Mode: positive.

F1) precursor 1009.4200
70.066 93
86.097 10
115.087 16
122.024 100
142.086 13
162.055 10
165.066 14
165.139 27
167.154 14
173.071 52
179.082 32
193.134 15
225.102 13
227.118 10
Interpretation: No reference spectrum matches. No confident formula. Low-mass fragments fit 167.154 C10H19N2+, 165.139 C10H17N2+, 115.087 C5H11N2O+, 86.097 C5H12N+, 70.066 C4H8N+. Eluted at 874 s.

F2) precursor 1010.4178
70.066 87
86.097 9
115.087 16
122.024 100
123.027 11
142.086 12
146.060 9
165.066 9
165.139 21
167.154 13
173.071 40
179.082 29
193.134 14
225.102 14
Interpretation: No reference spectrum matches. No confident formula. Low-mass fragments fit 167.154 C10H19N2+, 165.139 C10H17N2+, 115.087 C5H11N2O+, 86.097 C5H12N+, 70.066 C4H8N+. Eluted at 878 s.

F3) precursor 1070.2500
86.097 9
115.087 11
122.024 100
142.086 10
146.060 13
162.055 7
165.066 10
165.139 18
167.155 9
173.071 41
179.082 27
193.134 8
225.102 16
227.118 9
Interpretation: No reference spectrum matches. No confident formula. Low-mass fragments fit 167.155 C10H19N2+, 165.139 C10H17N2+, 115.087 C5H11N2O+, 86.097 C5H12N+. Eluted at 879 s.

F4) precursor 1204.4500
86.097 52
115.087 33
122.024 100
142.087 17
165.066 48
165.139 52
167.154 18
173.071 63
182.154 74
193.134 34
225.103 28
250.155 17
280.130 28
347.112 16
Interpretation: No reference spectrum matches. No confident formula. Low-mass fragments fit 165.139 C10H17N2+, 115.087 C5H11N2O+, 86.097 C5H12N+. Eluted at 881 s.

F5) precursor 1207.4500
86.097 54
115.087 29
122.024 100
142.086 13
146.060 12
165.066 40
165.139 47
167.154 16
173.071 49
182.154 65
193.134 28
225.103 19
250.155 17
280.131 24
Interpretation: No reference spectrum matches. No confident formula. Low-mass fragments fit 167.154 C10H19N2+, 165.139 C10H17N2+, 115.087 C5H11N2O+, 86.097 C5H12N+. Eluted at 886 s.

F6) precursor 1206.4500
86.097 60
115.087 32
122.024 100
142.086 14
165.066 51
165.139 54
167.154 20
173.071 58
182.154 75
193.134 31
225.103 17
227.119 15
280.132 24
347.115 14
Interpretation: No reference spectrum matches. No confident formula. Low-mass fragments fit 167.154 C10H19N2+, 165.139 C10H17N2+, 115.087 C5H11N2O+, 86.097 C5H12N+. Eluted at 887 s.

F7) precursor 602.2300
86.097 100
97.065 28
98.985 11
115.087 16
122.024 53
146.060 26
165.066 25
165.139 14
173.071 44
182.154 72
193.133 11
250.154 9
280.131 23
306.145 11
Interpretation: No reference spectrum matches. Candidate ion formulas, none certain: C24H36N5O13+, score 0.20. Low-mass fragments fit 165.139 C10H17N2+, 115.087 C5H11N2O+, 97.065 C6H9O+, 86.097 C5H12N+. Eluted at 887 s.

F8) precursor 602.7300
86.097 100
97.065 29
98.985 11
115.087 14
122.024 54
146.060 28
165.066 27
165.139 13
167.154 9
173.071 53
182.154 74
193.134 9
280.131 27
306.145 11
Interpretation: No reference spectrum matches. No confident formula. Low-mass fragments fit 167.154 C10H19N2+, 165.139 C10H17N2+, 115.087 C5H11N2O+, 97.065 C6H9O+, 86.097 C5H12N+. Eluted at 892 s.

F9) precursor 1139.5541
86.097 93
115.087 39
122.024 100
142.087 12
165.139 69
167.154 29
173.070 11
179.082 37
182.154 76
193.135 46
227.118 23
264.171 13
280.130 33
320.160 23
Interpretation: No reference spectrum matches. No confident formula. Low-mass fragments fit 167.154 C10H19N2+, 165.139 C10H17N2+, 142.087 C7H12NO2+, 115.087 C5H11N2O+, 86.097 C5H12N+. Eluted at 892 s.

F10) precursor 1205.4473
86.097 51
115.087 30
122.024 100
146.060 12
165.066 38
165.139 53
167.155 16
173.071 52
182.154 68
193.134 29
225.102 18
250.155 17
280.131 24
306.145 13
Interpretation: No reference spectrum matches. No confident formula. Low-mass fragments fit 167.155 C10H19N2+, 165.139 C10H17N2+, 115.087 C5H11N2O+, 86.097 C5H12N+. Eluted at 893 s.

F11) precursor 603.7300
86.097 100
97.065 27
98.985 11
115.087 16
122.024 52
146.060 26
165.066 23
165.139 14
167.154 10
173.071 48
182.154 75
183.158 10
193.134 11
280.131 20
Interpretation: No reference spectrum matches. No confident formula. Low-mass fragments fit 167.154 C10H19N2+, 165.139 C10H17N2+, 115.087 C5H11N2O+, 97.065 C6H9O+, 86.097 C5H12N+. Eluted at 894 s.

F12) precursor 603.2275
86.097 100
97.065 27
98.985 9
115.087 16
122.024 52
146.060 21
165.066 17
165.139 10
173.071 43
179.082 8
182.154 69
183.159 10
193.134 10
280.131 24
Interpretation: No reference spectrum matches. No confident formula. Low-mass fragments fit 165.139 C10H17N2+, 115.087 C5H11N2O+, 97.065 C6H9O+, 86.097 C5H12N+. Eluted at 896 s.

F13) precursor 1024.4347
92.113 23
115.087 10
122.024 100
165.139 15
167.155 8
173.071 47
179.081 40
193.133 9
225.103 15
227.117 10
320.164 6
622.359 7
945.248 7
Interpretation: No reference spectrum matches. No confident formula. Low-mass fragments fit 167.155 C10H19N2+, 165.139 C10H17N2+, 115.087 C5H11N2O+. Eluted at 903 s.

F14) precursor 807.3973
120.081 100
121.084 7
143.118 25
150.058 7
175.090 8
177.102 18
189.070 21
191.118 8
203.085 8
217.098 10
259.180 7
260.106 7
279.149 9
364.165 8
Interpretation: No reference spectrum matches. No confident formula. Low-mass fragments fit 120.081 C8H10N+. Eluted at 919 s.

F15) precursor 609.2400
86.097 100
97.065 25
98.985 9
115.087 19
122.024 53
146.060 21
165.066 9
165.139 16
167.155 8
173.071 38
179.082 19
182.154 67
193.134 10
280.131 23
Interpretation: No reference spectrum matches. No confident formula. Low-mass fragments fit 167.155 C10H19N2+, 165.139 C10H17N2+, 115.087 C5H11N2O+, 97.065 C6H9O+, 86.097 C5H12N+. Eluted at 922 s.

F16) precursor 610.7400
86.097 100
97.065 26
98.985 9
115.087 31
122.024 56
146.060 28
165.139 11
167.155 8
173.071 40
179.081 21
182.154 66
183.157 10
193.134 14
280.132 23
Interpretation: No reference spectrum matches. No confident formula. Low-mass fragments fit 167.155 C10H19N2+, 165.139 C10H17N2+, 115.087 C5H11N2O+, 97.065 C6H9O+, 86.097 C5H12N+. Eluted at 922 s.

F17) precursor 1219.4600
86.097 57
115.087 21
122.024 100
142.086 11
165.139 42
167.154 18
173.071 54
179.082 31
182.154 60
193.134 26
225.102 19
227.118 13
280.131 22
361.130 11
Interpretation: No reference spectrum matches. No confident formula. Low-mass fragments fit 167.154 C10H19N2+, 165.139 C10H17N2+, 115.087 C5H11N2O+, 86.097 C5H12N+. Eluted at 923 s.

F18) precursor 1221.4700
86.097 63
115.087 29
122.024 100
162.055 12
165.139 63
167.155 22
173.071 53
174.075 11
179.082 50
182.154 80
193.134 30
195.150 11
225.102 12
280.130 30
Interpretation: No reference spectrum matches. No confident formula. Low-mass fragments fit 167.155 C10H19N2+, 165.139 C10H17N2+, 115.087 C5H11N2O+, 86.097 C5H12N+. Eluted at 925 s.

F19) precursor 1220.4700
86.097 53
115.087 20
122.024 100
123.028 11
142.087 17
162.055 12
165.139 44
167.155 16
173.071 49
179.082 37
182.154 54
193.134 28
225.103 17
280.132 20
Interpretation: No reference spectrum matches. No confident formula. Low-mass fragments fit 167.155 C10H19N2+, 165.139 C10H17N2+, 142.087 C7H12NO2+, 115.087 C5H11N2O+, 86.097 C5H12N+. Eluted at 926 s.

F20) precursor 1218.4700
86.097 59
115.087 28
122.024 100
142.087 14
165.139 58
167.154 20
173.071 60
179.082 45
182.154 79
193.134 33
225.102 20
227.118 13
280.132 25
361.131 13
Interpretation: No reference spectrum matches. No confident formula. Low-mass fragments fit 167.154 C10H19N2+, 165.139 C10H17N2+, 142.087 C7H12NO2+, 115.087 C5H11N2O+, 86.097 C5H12N+. Eluted at 926 s.

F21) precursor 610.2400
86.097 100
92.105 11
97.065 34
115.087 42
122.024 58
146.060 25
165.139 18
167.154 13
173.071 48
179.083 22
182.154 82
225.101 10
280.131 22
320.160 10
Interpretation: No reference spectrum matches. No confident formula. Low-mass fragments fit 167.154 C10H19N2+, 165.139 C10H17N2+, 115.087 C5H11N2O+, 97.065 C6H9O+, 86.097 C5H12N+. Eluted at 928 s.

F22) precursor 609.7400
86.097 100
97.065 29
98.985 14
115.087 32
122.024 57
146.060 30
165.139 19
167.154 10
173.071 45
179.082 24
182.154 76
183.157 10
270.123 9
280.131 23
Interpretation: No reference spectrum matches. No confident formula. Low-mass fragments fit 167.154 C10H19N2+, 165.139 C10H17N2+, 115.087 C5H11N2O+, 97.065 C6H9O+, 86.097 C5H12N+. Eluted at 928 s.

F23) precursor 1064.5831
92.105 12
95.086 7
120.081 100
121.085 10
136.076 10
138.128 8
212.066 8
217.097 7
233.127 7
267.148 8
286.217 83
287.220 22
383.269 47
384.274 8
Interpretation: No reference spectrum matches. No confident formula. Low-mass fragments fit 138.128 C9H16N+, 120.081 C8H10N+, 95.086 C7H11+. Eluted at 934 s.

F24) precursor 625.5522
69.071 5 C5H9+
70.066 100 C4H8N+
80.004 4
81.070 5 C6H9+
115.087 78 C5H11N2O+
116.071 23 C5H10NO2+
134.052 5
148.831 5
165.880 5
166.025 5
184.074 10
443.497 6
464.438 6
Interpretation: Ion C37H73N2O5+, likely [M+H]+ of C37H72N2O5; structure open. Likely class: Carboxylic acids and derivatives. (p = 0.98). Eluted at 956 s.
Chance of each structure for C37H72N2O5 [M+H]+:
- 0.13 Ornithine-containing lipid, CC(C)CCCCCCCCCCCC(=O)OC(CCCCCCCCCCCC(C)C)CC(=O)NC(CCCN)C(=O)O
- 0.03 5-amino-2-(9-decanoyloxydocosanoylamino)pentanoic acid, CCCCCCCCCCCCCC(CCCCCCCC(=O)NC(CCCN)C(=O)O)OC(=O)CCCCCCCCC
- 0.03 CCCCCCCCCCCCCCCC(=O)OC(CCCCCCCC)CCCCCCC(=O)NC(CCCN)C(=O)O
- 0.81 not listed

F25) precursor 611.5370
70.066 100 C4H8N+
71.069 6
86.097 7 C5H12N+
92.114 14
115.087 80 C5H11N2O+
116.071 8 C5H10NO2+
261.755 7
300.011 7
404.032 7
509.227 7
517.857 6
544.408 7
601.369 7
Interpretation: Ion C36H71N2O5+, likely [M+H]+ of C36H70N2O5; structure open. A better scan would help confirm this. (p = 0.79). Eluted at 956 s.

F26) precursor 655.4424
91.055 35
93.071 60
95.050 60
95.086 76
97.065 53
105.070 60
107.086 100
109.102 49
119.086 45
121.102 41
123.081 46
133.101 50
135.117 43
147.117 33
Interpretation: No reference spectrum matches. Candidate ion formulas, none certain: C36H63O10+, score 0.58. The first would be C36H62O10 as [M+H]+. If C36H63O10+: fragments: 147.117 C11H15+, 135.117 C10H15+, 133.101 C10H13+, 123.081 C8H11O+, 121.102 C9H13+, 119.086 C9H11+, 109.102 C8H13+, 107.086 C8H11+, 105.070 C8H9+, 97.065 C6H9O+, 95.086 C7H11+, 95.050 C6H7O+, 93.071 C7H9+, 91.055 C7H7+. Eluted at 971 s.

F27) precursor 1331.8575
167.068 12 C7H12NaO3+
211.094 15 C9H16NaO4+
219.098 3
263.162 3
281.172 9
321.203 10
363.178 9 C18H28NaO6+
407.204 4 C20H32NaO7+
449.288 4
463.302 7 C34H39O+
481.314 100
482.317 33
483.320 5
677.425 6
Interpretation: Tentative composition C72H124NaO20+. (p = 0.51). Eluted at 973 s.

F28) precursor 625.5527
55.055 3
57.071 3
67.055 3
69.071 5 C5H9+
70.066 100 C4H8N+
71.069 5
81.070 3
83.086 4 C6H11+
95.086 5 C7H11+
97.077 5 C5H9N2+
113.071 3
115.087 73 C5H11N2O+
116.071 17 C5H10NO2+
116.090 5
Interpretation: Ion C37H73N2O5+, likely [M+H]+ of C37H72N2O5; structure open. (p = 0.97). Eluted at 1047 s.
Chance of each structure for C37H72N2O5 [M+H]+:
- 0.13 Ornithine-containing lipid, CC(C)CCCCCCCCCCCC(=O)OC(CCCCCCCCCCCC(C)C)CC(=O)NC(CCCN)C(=O)O
- 0.03 5-amino-2-(9-decanoyloxydocosanoylamino)pentanoic acid, CCCCCCCCCCCCCC(CCCCCCCC(=O)NC(CCCN)C(=O)O)OC(=O)CCCCCCCCC
- 0.03 CCCCCCCCCCCCCCCC(=O)OC(CCCCCCCC)CCCCCCC(=O)NC(CCCN)C(=O)O
- 0.81 not listed

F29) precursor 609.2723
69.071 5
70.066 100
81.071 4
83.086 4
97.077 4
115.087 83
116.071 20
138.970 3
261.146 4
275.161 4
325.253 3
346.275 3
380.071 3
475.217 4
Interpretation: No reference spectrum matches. No confident formula. Low-mass fragments fit 116.071 C5H10NO2+, 115.087 C5H11N2O+, 70.066 C4H8N+, 69.071 C5H9+. Eluted at 1048 s.

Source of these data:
Species: Theonella swinhoei
Acquired on: Q Exactive
Study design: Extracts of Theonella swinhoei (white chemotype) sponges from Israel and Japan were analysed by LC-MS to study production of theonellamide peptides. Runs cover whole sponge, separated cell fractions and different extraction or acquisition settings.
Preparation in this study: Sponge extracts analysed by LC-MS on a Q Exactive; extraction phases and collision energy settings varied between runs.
Project: Theonella swinhoei (white chemotype)
